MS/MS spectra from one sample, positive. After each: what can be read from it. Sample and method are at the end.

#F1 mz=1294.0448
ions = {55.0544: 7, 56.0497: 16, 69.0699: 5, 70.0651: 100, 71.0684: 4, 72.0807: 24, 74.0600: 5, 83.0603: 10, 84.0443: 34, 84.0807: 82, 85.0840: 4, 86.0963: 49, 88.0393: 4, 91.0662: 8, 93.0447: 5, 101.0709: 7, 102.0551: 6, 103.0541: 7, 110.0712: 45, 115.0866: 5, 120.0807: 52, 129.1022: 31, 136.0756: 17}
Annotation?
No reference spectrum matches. No confident formula. By mass alone: 110.0712 C5H8N3+, 103.0541 C8H7+, 102.0551 C4H8NO2+, 101.0709 C4H9N2O+, 93.0447 C5H5N2+, 86.0963 C5H12N+, 84.0807 C5H10N+, 84.0443 C4H6NO+, 83.0603 C4H7N2+, 72.0807 C4H10N+, 70.0651 C4H8N+, 69.0699 C5H9+, 56.0497 C3H6N+, 55.0544 C4H7+. Possible markers: 110.0712 (histidine immonium), 86.0963 (leucine or isoleucine immonium), 84.0807 (lysine or pipecolate immonium). RT 4.9 min.

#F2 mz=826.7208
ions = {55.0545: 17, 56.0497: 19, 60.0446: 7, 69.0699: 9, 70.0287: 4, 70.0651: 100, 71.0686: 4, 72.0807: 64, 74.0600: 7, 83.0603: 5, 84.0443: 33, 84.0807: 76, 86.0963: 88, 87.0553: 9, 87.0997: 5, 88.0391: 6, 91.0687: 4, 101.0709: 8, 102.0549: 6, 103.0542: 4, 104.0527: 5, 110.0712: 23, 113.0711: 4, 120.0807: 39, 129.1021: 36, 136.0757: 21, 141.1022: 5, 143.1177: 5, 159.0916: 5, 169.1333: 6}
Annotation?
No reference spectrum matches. No confident formula. By mass alone: 169.1333 C9H17N2O+, 159.0916 C10H11N2+, 110.0712 C5H8N3+, 102.0549 C4H8NO2+, 101.0709 C4H9N2O+, 88.0391 C3H6NO2+, 87.0553 C3H7N2O+, 86.0963 C5H12N+, 84.0807 C5H10N+, 84.0443 C4H6NO+, 74.0600 C3H8NO+, 72.0807 C4H10N+, 70.0651 C4H8N+, 69.0699 C5H9+, 60.0446 C2H6NO+, 56.0497 C3H6N+, 55.0545 C4H7+. Possible markers: 110.0712 (histidine immonium), 86.0963 (leucine or isoleucine immonium), 84.0807 (lysine or pipecolate immonium). RT 4.9 min.

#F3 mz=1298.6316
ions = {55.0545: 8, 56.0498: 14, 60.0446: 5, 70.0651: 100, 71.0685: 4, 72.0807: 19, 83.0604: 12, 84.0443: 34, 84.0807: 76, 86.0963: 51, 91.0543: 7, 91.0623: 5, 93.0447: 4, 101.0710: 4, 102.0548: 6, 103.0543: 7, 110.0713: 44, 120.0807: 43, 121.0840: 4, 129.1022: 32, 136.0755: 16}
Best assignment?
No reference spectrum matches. No confident formula. By mass alone: 110.0713 C5H8N3+, 103.0543 C8H7+, 102.0548 C4H8NO2+, 91.0543 C7H7+, 86.0963 C5H12N+, 84.0807 C5H10N+, 84.0443 C4H6NO+, 83.0604 C4H7N2+, 72.0807 C4H10N+, 70.0651 C4H8N+, 56.0498 C3H6N+, 55.0545 C4H7+. Possible markers: 110.0713 (histidine immonium), 86.0963 (leucine or isoleucine immonium), 84.0807 (lysine or pipecolate immonium). RT 4.9 min.

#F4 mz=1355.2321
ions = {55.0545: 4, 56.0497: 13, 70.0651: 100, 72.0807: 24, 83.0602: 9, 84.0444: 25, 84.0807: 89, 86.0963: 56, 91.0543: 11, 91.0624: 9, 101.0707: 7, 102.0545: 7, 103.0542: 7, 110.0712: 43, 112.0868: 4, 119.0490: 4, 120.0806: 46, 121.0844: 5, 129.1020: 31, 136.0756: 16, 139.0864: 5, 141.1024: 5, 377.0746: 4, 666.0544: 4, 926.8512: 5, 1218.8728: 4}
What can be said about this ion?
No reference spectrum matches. No confident formula. By mass alone: 141.1024 C7H13N2O+, 139.0864 C7H11N2O+, 110.0712 C5H8N3+, 103.0542 C8H7+, 102.0545 C4H8NO2+, 101.0707 C4H9N2O+, 91.0543 C7H7+, 86.0963 C5H12N+, 84.0807 C5H10N+, 84.0444 C4H6NO+, 83.0602 C4H7N2+, 72.0807 C4H10N+, 70.0651 C4H8N+, 56.0497 C3H6N+. Possible markers: 110.0712 (histidine immonium), 86.0963 (leucine or isoleucine immonium), 84.0807 (lysine or pipecolate immonium). RT 4.9 min.

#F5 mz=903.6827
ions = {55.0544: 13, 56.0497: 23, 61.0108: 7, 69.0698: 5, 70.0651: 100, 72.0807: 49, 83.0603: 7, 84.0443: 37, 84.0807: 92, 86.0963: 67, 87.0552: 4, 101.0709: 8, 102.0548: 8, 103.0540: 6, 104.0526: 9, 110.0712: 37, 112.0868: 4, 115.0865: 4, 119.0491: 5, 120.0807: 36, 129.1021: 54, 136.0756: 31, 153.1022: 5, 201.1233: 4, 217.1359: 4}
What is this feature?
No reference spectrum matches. No confident formula. By mass alone: 110.0712 C5H8N3+, 103.0540 C8H7+, 102.0548 C4H8NO2+, 101.0709 C4H9N2O+, 86.0963 C5H12N+, 84.0807 C5H10N+, 84.0443 C4H6NO+, 83.0603 C4H7N2+, 72.0807 C4H10N+, 70.0651 C4H8N+, 69.0698 C5H9+, 56.0497 C3H6N+, 55.0544 C4H7+. Possible markers: 110.0712 (histidine immonium), 86.0963 (leucine or isoleucine immonium), 84.0807 (lysine or pipecolate immonium). RT 5.0 min.

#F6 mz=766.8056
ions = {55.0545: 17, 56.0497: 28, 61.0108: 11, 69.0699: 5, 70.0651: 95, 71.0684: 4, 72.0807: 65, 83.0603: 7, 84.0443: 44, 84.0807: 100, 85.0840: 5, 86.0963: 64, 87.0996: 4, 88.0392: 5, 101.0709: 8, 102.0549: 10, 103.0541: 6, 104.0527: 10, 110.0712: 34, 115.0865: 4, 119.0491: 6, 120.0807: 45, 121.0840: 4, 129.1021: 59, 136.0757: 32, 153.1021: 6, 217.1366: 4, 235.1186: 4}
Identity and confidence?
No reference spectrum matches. No confident formula. By mass alone: 153.1021 C8H13N2O+, 110.0712 C5H8N3+, 103.0541 C8H7+, 102.0549 C4H8NO2+, 101.0709 C4H9N2O+, 88.0392 C3H6NO2+, 86.0963 C5H12N+, 84.0807 C5H10N+, 84.0443 C4H6NO+, 83.0603 C4H7N2+, 72.0807 C4H10N+, 70.0651 C4H8N+, 69.0699 C5H9+, 56.0497 C3H6N+, 55.0545 C4H7+. Possible markers: 110.0712 (histidine immonium), 86.0963 (leucine or isoleucine immonium), 84.0807 (lysine or pipecolate immonium). RT 5.0 min.

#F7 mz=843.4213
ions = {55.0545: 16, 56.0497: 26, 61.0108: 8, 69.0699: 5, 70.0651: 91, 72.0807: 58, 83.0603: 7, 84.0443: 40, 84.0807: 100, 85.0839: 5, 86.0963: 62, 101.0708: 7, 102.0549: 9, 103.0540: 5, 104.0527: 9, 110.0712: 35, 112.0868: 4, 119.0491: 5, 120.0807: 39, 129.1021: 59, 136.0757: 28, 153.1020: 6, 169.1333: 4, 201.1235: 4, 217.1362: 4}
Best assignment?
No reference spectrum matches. No confident formula. By mass alone: 153.1020 C8H13N2O+, 110.0712 C5H8N3+, 103.0540 C8H7+, 102.0549 C4H8NO2+, 101.0708 C4H9N2O+, 86.0963 C5H12N+, 84.0807 C5H10N+, 84.0443 C4H6NO+, 83.0603 C4H7N2+, 72.0807 C4H10N+, 70.0651 C4H8N+, 56.0497 C3H6N+, 55.0545 C4H7+. Possible markers: 110.0712 (histidine immonium), 86.0963 (leucine or isoleucine immonium), 84.0807 (lysine or pipecolate immonium). RT 5.0 min.

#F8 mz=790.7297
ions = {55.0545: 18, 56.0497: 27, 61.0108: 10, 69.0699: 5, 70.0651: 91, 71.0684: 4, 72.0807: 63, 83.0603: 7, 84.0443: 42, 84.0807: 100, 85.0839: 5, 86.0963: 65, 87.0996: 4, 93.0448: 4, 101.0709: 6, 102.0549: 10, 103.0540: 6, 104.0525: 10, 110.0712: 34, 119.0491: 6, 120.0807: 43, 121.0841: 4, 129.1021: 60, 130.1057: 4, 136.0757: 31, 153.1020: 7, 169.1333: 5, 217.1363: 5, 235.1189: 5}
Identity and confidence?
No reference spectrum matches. No confident formula. By mass alone: 153.1020 C8H13N2O+, 110.0712 C5H8N3+, 103.0540 C8H7+, 102.0549 C4H8NO2+, 101.0709 C4H9N2O+, 86.0963 C5H12N+, 84.0807 C5H10N+, 84.0443 C4H6NO+, 83.0603 C4H7N2+, 72.0807 C4H10N+, 70.0651 C4H8N+, 56.0497 C3H6N+, 55.0545 C4H7+. Possible markers: 110.0712 (histidine immonium), 86.0963 (leucine or isoleucine immonium), 84.0807 (lysine or pipecolate immonium). RT 5.0 min.

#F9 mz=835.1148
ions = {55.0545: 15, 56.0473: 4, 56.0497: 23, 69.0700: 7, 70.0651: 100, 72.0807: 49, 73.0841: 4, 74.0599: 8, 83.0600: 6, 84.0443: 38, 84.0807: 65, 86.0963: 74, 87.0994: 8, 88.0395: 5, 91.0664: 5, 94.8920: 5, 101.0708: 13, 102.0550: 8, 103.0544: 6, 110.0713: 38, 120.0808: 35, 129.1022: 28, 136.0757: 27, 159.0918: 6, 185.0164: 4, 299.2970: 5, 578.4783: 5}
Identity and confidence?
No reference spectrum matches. No confident formula. By mass alone: 159.0918 C10H11N2+, 110.0713 C5H8N3+, 103.0544 C8H7+, 102.0550 C4H8NO2+, 101.0708 C4H9N2O+, 88.0395 C3H6NO2+, 86.0963 C5H12N+, 84.0807 C5H10N+, 84.0443 C4H6NO+, 83.0600 C4H7N2+, 74.0599 C3H8NO+, 72.0807 C4H10N+, 70.0651 C4H8N+, 69.0700 C5H9+, 56.0497 C3H6N+, 55.0545 C4H7+. Possible markers: 110.0713 (histidine immonium), 86.0963 (leucine or isoleucine immonium), 84.0807 (lysine or pipecolate immonium). RT 5.0 min.

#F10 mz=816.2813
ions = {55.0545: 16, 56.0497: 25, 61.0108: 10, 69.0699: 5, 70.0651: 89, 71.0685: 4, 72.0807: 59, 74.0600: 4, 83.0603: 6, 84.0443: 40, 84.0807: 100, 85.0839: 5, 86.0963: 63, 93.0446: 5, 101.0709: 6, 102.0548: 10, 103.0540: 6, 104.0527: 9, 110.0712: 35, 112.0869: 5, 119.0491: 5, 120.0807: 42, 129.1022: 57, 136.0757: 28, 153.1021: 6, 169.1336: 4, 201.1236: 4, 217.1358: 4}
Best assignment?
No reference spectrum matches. No confident formula. By mass alone: 153.1021 C8H13N2O+, 110.0712 C5H8N3+, 103.0540 C8H7+, 102.0548 C4H8NO2+, 101.0709 C4H9N2O+, 86.0963 C5H12N+, 84.0807 C5H10N+, 84.0443 C4H6NO+, 83.0603 C4H7N2+, 72.0807 C4H10N+, 70.0651 C4H8N+, 69.0699 C5H9+, 56.0497 C3H6N+, 55.0545 C4H7+. Possible markers: 110.0712 (histidine immonium), 86.0963 (leucine or isoleucine immonium), 84.0807 (lysine or pipecolate immonium). RT 5.0 min.

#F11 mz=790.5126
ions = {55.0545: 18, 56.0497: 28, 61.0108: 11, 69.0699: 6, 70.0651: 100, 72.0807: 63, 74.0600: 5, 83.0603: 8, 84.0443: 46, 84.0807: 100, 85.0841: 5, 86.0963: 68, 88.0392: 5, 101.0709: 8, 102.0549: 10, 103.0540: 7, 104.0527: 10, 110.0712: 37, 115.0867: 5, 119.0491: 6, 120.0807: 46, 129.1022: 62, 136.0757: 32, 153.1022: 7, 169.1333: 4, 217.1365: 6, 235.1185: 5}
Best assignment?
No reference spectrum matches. No confident formula. By mass alone: 153.1022 C8H13N2O+, 110.0712 C5H8N3+, 103.0540 C8H7+, 102.0549 C4H8NO2+, 101.0709 C4H9N2O+, 86.0963 C5H12N+, 84.0807 C5H10N+, 84.0443 C4H6NO+, 83.0603 C4H7N2+, 72.0807 C4H10N+, 70.0651 C4H8N+, 69.0699 C5H9+, 56.0497 C3H6N+, 55.0545 C4H7+. Possible markers: 110.0712 (histidine immonium), 86.0963 (leucine or isoleucine immonium), 84.0807 (lysine or pipecolate immonium). RT 5.0 min.

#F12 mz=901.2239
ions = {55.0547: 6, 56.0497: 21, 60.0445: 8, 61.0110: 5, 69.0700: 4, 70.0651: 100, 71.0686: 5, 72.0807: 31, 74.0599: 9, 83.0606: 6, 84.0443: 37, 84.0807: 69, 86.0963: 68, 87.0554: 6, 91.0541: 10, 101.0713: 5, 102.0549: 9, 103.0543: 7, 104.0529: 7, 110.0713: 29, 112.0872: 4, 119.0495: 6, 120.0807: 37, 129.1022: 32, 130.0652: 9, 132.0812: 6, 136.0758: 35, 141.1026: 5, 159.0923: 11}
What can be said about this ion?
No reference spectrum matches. No confident formula. By mass alone: 132.0812 C9H10N+, 130.0652 C9H8N+, 110.0713 C5H8N3+, 103.0543 C8H7+, 102.0549 C4H8NO2+, 91.0541 C7H7+, 87.0554 C3H7N2O+, 86.0963 C5H12N+, 84.0807 C5H10N+, 84.0443 C4H6NO+, 83.0606 C4H7N2+, 74.0599 C3H8NO+, 72.0807 C4H10N+, 70.0651 C4H8N+, 60.0445 C2H6NO+, 56.0497 C3H6N+, 55.0547 C4H7+. Possible markers: 110.0713 (histidine immonium), 86.0963 (leucine or isoleucine immonium), 84.0807 (lysine or pipecolate immonium). RT 5.0 min.

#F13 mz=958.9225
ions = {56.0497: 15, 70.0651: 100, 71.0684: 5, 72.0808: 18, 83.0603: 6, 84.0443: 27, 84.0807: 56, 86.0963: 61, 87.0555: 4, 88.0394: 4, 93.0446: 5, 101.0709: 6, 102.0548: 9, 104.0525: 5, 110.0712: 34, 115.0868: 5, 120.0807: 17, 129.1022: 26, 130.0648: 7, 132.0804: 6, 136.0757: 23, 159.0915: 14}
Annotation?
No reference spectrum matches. No confident formula. By mass alone: 159.0915 C10H11N2+, 132.0804 C9H10N+, 130.0648 C9H8N+, 110.0712 C5H8N3+, 102.0548 C4H8NO2+, 101.0709 C4H9N2O+, 86.0963 C5H12N+, 84.0807 C5H10N+, 84.0443 C4H6NO+, 83.0603 C4H7N2+, 72.0808 C4H10N+, 70.0651 C4H8N+, 56.0497 C3H6N+. Possible markers: 110.0712 (histidine immonium), 86.0963 (leucine or isoleucine immonium), 84.0807 (lysine or pipecolate immonium). RT 5.0 min.

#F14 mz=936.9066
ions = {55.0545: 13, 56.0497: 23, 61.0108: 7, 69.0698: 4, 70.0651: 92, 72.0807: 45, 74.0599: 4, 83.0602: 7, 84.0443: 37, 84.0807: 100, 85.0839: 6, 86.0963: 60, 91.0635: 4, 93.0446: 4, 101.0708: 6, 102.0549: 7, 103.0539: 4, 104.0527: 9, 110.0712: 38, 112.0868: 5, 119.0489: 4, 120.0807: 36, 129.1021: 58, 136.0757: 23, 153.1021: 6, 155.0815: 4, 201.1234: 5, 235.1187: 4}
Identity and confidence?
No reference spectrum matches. No confident formula. By mass alone: 153.1021 C8H13N2O+, 112.0868 C5H10N3+, 110.0712 C5H8N3+, 102.0549 C4H8NO2+, 101.0708 C4H9N2O+, 86.0963 C5H12N+, 84.0807 C5H10N+, 84.0443 C4H6NO+, 83.0602 C4H7N2+, 72.0807 C4H10N+, 70.0651 C4H8N+, 56.0497 C3H6N+, 55.0545 C4H7+. Possible markers: 110.0712 (histidine immonium), 86.0963 (leucine or isoleucine immonium), 84.0807 (lysine or pipecolate immonium). RT 5.0 min.

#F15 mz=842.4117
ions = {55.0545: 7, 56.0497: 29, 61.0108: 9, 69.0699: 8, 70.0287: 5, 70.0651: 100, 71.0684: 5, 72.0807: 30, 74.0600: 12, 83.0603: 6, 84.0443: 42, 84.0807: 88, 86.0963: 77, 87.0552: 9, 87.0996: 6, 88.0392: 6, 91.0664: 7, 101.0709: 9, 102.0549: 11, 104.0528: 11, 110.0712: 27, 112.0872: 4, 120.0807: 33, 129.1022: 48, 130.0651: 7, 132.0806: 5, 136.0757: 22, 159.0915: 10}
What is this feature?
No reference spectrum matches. No confident formula. By mass alone: 159.0915 C10H11N2+, 130.0651 C9H8N+, 110.0712 C5H8N3+, 102.0549 C4H8NO2+, 101.0709 C4H9N2O+, 88.0392 C3H6NO2+, 87.0552 C3H7N2O+, 86.0963 C5H12N+, 84.0807 C5H10N+, 84.0443 C4H6NO+, 83.0603 C4H7N2+, 74.0600 C3H8NO+, 72.0807 C4H10N+, 70.0651 C4H8N+, 70.0287 C3H4NO+, 69.0699 C5H9+, 56.0497 C3H6N+, 55.0545 C4H7+. Possible markers: 110.0712 (histidine immonium), 86.0963 (leucine or isoleucine immonium), 84.0807 (lysine or pipecolate immonium). RT 5.0 min.

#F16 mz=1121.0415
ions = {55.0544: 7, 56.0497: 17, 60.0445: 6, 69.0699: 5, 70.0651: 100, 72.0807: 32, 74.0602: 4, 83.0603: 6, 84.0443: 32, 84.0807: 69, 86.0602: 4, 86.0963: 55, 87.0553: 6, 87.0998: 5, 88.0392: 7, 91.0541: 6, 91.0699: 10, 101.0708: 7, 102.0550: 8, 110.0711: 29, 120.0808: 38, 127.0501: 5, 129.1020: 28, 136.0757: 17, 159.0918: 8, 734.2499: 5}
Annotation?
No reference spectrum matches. No confident formula. By mass alone: 159.0918 C10H11N2+, 110.0711 C5H8N3+, 102.0550 C4H8NO2+, 101.0708 C4H9N2O+, 91.0541 C7H7+, 88.0392 C3H6NO2+, 87.0553 C3H7N2O+, 86.0963 C5H12N+, 84.0807 C5H10N+, 84.0443 C4H6NO+, 83.0603 C4H7N2+, 72.0807 C4H10N+, 70.0651 C4H8N+, 69.0699 C5H9+, 60.0445 C2H6NO+, 56.0497 C3H6N+, 55.0544 C4H7+. Possible markers: 110.0711 (histidine immonium), 86.0963 (leucine or isoleucine immonium), 84.0807 (lysine or pipecolate immonium). RT 5.1 min.

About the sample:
Organism or sample type: Mus musculus
Mass spectrometer: Q Exactive
Run details: material: liver; extract: 70% methanol
Data set: BAAT knockout mouse metabolome
